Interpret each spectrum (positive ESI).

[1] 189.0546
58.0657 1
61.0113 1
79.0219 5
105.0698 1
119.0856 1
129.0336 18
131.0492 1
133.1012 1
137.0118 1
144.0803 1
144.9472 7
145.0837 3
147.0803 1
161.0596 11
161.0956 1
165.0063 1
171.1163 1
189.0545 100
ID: No formula scored well. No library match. Retention time: 1.7 min.

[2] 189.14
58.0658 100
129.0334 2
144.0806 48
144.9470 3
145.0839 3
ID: Small ions: 144.0806 C10H10N+, 58.0658 C3H8N+. No formula scored well. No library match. Retention time: 1.5 min.

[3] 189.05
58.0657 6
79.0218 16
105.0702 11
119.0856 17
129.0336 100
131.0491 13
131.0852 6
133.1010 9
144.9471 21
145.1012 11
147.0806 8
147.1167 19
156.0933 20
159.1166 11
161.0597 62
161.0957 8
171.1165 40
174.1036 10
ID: Small ions: 58.0657 C3H8N+. No formula scored well. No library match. Retention time: 1.6 min.

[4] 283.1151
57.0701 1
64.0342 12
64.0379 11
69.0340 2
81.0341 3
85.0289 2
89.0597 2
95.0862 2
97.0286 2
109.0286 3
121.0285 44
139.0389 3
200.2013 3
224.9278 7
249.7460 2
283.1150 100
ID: Small ions: 85.0289 C4H5O2+, 81.0341 C5H5O+. No formula scored well. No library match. Retention time: 1.7 min.

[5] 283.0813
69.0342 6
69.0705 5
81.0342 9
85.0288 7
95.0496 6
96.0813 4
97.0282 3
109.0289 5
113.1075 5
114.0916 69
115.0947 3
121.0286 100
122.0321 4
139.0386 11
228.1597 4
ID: Small ions: 95.0496 C6H7O+, 85.0288 C4H5O2+, 81.0342 C5H5O+, 69.0705 C5H9+, 69.0342 C4H5O+. No formula scored well. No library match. Retention time: 1.9 min.

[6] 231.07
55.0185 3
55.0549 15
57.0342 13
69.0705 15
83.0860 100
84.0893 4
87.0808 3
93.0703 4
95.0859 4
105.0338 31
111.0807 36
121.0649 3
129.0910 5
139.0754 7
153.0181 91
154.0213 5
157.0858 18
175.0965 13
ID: Small ions: 111.0807 C7H11O+, 83.0860 C6H11+, 69.0705 C5H9+, 57.0342 C3H5O+, 55.0549 C4H7+. No formula scored well. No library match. Retention time: 1.9 min.

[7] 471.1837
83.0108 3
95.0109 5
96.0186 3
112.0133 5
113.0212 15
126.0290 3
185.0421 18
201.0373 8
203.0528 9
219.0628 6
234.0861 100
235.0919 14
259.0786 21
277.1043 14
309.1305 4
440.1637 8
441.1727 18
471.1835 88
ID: No formula scored well. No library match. Retention time: 1.6 min.

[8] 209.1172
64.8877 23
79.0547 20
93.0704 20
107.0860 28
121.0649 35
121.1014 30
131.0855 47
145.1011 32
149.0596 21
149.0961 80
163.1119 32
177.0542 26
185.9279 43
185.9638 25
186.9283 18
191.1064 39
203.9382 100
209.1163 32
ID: Small ions: 163.1119 C11H15O+, 149.0961 C10H13O+, 145.1011 C11H13+, 131.0855 C10H11+, 121.0649 C8H9O+, 107.0860 C8H11+, 93.0704 C7H9+, 79.0547 C6H7+. No formula scored well. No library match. Retention time: 1.8 min.

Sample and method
Sample origin: Euphorbiaceae
MS platform: Q-Exactive Plus
Preparation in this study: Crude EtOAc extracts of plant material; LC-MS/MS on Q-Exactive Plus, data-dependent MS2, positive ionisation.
Sample metadata: setting: New Caledonia; material: plant crude extract; method: Q-Exactive Plus, ddMS2, positive mode; extract: ethyl acetate
Study: New Caledonian Euphorbiaceae part2
Accession: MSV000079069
